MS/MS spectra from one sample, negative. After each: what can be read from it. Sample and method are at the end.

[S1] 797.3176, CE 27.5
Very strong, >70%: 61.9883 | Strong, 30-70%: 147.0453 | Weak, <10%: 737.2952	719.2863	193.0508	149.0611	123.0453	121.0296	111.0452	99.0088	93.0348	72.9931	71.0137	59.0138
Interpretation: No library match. No confident formula. Small ions: 99.0088 C4H3O3-, 59.0138 C2H3O2-.

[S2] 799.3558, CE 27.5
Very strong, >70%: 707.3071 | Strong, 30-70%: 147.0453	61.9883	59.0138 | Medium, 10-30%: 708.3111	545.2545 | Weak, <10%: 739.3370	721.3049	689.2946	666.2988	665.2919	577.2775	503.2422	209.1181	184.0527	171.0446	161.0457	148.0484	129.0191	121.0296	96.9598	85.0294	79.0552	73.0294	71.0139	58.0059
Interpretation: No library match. No confident formula. Small ions: 73.0294 C3H5O2-, 59.0138 C2H3O2-.

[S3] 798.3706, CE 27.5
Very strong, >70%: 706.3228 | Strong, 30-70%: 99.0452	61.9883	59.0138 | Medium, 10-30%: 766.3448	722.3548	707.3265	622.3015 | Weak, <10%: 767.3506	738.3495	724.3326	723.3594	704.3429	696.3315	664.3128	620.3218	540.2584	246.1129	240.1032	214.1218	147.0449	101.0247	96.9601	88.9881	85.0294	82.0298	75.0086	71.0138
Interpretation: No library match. No confident formula. Losses from the precursor: CH4O to 766.3448. Small ions: 99.0452 C5H7O2-, 59.0138 C2H3O2-.

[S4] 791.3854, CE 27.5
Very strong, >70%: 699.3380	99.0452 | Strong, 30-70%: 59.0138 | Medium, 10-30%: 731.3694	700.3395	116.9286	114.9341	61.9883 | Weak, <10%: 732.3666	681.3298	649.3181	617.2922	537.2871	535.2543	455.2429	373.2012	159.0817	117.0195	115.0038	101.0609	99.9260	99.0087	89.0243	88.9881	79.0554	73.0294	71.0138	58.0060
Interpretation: Tentative composition C41H59O15-.

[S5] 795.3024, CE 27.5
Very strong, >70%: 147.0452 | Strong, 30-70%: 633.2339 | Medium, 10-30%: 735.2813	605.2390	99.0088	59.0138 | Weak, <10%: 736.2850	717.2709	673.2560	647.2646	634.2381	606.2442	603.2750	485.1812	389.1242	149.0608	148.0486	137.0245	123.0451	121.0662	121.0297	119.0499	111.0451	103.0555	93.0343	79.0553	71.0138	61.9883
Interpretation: Tentative composition C45H47O13-.
Peaks: 59.0138 C2H3O2-; 71.0138 C3H3O2-; 99.0088 C4H3O3-; 111.0451 C6H7O2-; 121.0297 C7H5O2-; 147.0452 C9H7O2-; 605.2390 C34H37O10-; 633.2339 C35H37O11-; 735.2813 C43H43O11- (loss of C2H4O2)

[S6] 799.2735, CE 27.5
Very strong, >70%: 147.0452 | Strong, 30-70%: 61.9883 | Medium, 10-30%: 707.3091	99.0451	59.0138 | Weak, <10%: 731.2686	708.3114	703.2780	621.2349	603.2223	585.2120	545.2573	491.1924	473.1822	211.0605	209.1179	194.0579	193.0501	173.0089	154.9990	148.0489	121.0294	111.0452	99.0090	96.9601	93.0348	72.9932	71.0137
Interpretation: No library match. No confident formula. Small ions: 121.0294 C7H5O2-, 99.0451 C5H7O2-, 99.0090 C4H3O3-, 59.0138 C2H3O2-.

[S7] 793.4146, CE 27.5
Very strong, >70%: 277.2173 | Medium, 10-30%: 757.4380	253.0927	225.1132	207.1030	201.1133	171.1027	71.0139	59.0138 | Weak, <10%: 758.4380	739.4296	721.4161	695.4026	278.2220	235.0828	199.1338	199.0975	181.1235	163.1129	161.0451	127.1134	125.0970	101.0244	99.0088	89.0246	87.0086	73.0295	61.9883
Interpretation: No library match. No confident formula. Losses from the precursor: HCl to 757.4380. Small ions: 171.1027 C9H15O3-, 71.0139 C3H3O2-, 59.0138 C2H3O2-.

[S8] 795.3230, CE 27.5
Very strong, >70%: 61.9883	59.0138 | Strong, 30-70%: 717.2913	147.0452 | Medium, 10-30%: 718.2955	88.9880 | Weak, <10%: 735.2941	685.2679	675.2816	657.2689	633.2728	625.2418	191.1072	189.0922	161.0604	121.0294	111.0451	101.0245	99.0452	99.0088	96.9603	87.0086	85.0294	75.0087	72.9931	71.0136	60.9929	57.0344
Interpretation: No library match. No confident formula. Small ions: 101.0245 C4H5O3-, 99.0088 C4H3O3-, 75.0087 C2H3O3-, 59.0138 C2H3O2-.

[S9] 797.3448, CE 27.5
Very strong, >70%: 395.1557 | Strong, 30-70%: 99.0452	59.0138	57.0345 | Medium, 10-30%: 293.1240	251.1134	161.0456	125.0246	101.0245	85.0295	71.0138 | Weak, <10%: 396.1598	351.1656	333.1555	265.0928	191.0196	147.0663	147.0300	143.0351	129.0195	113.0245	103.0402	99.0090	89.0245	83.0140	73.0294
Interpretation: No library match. No confident formula. Small ions: 125.0246 C6H5O3-, 113.0245 C5H5O3-, 101.0245 C4H5O3-, 99.0452 C5H7O2-, 85.0295 C4H5O2-, 73.0294 C3H5O2-, 71.0138 C3H3O2-, 59.0138 C2H3O2-, 57.0345 C3H5O-.

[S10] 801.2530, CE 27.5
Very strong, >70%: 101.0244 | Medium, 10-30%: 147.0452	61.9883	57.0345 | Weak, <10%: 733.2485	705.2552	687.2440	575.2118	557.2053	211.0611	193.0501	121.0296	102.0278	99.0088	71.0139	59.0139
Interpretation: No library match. No confident formula. Small ions: 101.0244 C4H5O3-, 99.0088 C4H3O3-, 57.0345 C3H5O-.

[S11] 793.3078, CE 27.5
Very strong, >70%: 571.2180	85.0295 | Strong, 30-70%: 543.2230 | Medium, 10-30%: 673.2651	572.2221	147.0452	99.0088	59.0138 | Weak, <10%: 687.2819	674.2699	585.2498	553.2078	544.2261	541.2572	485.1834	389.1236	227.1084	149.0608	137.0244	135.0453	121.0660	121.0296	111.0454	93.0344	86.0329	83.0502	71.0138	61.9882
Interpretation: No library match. No confident formula. Small ions: 99.0088 C4H3O3-, 85.0295 C4H5O2-, 71.0138 C3H3O2-, 59.0138 C2H3O2-.

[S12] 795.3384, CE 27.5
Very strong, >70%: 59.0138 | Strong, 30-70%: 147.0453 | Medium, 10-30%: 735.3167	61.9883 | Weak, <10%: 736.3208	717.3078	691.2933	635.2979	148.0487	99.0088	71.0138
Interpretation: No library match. No confident formula. Small ions: 99.0088 C4H3O3-, 59.0138 C2H3O2-.

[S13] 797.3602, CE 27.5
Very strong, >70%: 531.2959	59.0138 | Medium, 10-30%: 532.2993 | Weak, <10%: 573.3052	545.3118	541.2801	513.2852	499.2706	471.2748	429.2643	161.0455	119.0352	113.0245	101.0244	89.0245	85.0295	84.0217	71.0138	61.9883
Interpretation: Tentative composition C39H57O17-.
Peaks: 59.0138 C2H3O2-; 71.0138 C3H3O2-; 85.0295 C4H5O2-; 101.0244 C4H5O3-; 113.0245 C5H5O3-; 499.2706 C29H39O7-; 545.3118 C31H45O8-

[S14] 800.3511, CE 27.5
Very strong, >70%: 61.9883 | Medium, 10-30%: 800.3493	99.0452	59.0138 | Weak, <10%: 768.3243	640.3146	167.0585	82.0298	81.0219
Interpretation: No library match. No confident formula. Small ions: 99.0452 C5H7O2-, 59.0138 C2H3O2-.

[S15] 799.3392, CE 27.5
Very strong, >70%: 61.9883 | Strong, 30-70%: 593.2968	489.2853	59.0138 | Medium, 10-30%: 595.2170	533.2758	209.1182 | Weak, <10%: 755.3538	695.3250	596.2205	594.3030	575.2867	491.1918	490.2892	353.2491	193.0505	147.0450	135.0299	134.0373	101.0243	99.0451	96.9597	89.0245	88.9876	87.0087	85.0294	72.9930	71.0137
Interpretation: Tentative composition C38H55O18-.

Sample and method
Species named by the depositors: Melia azedarach
MS platform: Q Exactive
Data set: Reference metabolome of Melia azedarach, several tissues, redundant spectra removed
